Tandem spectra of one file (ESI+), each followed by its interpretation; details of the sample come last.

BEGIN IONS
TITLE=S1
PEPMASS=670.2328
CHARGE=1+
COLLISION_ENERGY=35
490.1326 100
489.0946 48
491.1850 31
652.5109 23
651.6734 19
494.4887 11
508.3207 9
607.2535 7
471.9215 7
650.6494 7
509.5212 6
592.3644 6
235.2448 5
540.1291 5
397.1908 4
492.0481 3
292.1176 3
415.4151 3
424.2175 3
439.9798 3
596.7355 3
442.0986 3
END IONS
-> Formula candidates: C41H34F2N3O2S+, score 0.24. tR 36.7 min.

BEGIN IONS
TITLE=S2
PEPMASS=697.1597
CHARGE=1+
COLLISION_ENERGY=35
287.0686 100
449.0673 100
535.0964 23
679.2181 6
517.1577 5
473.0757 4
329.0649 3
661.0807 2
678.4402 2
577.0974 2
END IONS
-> Formula candidates: C24H34N4O18P+, score 0.23. tR 37.7 min.

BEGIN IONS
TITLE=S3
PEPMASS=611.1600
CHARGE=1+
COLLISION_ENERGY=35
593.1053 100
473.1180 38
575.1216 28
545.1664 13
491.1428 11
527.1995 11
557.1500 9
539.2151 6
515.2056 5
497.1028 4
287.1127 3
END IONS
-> Best ion formula, uncertain: C27H31O16+. This scan alone may not settle the call. Some main peaks are unassigned, so the spectrum may be mixed. tR 35.6 min.

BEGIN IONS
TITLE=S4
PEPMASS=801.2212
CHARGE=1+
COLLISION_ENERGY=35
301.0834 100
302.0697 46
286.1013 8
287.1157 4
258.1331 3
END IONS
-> The ion is C38H41O19+. This scan alone may not settle the call. tR 39.0 min.

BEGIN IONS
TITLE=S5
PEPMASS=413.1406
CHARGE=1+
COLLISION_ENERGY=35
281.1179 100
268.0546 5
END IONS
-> Best ion formula, uncertain: C15H21N6O8+. This scan alone may not settle the call. tR 33.2 min.

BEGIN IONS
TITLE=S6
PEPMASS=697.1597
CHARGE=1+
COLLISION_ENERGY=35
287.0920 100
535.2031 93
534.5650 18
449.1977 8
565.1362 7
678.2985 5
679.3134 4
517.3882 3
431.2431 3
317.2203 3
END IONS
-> Formula candidates: C24H34N4O18P+, score 0.11. tR 39.4 min.

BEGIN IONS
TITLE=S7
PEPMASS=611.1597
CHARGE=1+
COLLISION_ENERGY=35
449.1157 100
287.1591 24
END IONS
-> Best ion formula, uncertain: C27H31O16+. tR 36.7 min.

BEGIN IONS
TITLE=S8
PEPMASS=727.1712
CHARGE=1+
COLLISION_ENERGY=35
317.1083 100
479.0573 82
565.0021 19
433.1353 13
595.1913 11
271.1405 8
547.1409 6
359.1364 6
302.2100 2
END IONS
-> No confident match or formula. tR 38.5 min.

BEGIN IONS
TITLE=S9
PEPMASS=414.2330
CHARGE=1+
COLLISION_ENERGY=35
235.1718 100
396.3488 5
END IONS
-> Formula candidates: C20H37N3O2PS+, score 0.19. tR 39.6 min.

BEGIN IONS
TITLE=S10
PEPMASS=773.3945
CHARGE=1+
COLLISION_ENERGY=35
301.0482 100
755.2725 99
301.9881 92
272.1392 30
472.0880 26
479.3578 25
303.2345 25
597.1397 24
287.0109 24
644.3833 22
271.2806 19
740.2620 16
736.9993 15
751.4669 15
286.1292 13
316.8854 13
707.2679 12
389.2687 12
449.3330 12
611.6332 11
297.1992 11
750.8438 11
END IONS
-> Best ion formula, uncertain: C38H61O16+. This scan alone may not settle the call. tR 39.6 min.

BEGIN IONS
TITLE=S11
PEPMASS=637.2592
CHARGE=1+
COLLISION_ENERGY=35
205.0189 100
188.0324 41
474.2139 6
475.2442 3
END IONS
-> Formula candidates: C30H41N2O13+, score 0.38. tR 34.0 min.

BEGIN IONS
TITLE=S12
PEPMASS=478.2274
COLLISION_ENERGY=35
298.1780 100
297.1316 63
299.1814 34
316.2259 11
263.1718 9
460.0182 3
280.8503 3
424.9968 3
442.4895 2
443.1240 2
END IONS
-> Unassigned. tR 36.6 min.

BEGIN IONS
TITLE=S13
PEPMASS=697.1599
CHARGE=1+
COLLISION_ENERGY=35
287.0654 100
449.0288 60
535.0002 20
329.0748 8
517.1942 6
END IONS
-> Formula candidates: C24H34N4O18P+, score 0.29. tR 38.2 min.

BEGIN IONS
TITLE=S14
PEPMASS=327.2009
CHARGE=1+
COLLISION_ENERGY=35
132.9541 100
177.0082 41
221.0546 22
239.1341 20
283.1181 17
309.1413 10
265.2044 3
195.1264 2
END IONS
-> Best ion formula, uncertain: C14H31O8+. Some main peaks are unassigned, so the spectrum may be mixed. tR 36.5 min.

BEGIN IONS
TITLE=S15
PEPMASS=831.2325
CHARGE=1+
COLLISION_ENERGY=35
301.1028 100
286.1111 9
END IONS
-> Best ion formula, uncertain: C39H43O20+. This scan alone may not settle the call. tR 38.1 min.

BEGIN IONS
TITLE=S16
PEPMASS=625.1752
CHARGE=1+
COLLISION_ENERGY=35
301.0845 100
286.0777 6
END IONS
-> Best ion formula, uncertain: C28H33O16+. This scan alone may not settle the call. tR 34.8 min.

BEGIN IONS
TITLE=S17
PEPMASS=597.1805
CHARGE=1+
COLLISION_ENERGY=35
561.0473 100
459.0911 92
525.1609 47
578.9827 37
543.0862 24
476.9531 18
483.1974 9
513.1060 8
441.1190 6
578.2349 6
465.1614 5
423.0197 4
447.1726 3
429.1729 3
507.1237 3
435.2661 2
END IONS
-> Best ion formula, uncertain: C27H33O15+. This scan alone may not settle the call. Some main peaks are unassigned, so the spectrum may be mixed. tR 35.9 min.

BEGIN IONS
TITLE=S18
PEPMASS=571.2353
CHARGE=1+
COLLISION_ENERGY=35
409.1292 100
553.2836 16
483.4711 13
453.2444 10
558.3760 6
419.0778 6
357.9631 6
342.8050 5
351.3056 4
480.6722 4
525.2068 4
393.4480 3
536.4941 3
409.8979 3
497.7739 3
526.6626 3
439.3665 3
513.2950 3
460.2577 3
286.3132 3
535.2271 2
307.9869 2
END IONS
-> Formula candidates: C31H39O8S+, score 0.10. tR 35.2 min.

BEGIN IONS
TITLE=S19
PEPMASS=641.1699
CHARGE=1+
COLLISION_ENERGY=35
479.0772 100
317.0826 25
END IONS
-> Best ion formula, uncertain: C28H33O17+. This scan alone may not settle the call. tR 37.2 min.

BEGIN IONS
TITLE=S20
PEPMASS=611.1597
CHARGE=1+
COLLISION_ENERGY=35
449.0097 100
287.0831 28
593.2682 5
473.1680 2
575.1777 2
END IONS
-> Best ion formula, uncertain: C27H31O16+. This scan alone may not settle the call. Some main peaks are unassigned, so the spectrum may be mixed. tR 36.1 min.

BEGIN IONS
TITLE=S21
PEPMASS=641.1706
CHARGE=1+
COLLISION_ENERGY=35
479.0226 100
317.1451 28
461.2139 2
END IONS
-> Best ion formula, uncertain: C28H33O17+. This scan alone may not settle the call. Some main peaks are unassigned, so the spectrum may be mixed. tR 36.6 min.

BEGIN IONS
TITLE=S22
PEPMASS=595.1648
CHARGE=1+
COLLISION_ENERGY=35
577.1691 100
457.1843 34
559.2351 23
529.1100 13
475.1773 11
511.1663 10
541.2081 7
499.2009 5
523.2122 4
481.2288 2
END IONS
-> Best ion formula, uncertain: C27H31O15+. This scan alone may not settle the call. Some main peaks are unassigned, so the spectrum may be mixed. tR 37.3 min.

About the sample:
Listed for the study as a whole: Petroselinum crispum, blank sample
Acquired on: LTQ-FT (Thermo Fisher Scientific)
Sample: cultivar: Paramount; treatment: greenhouse grown; tissue: shoot; organism: Petroselinum crispum
Study: LC-MS analysis of parsley
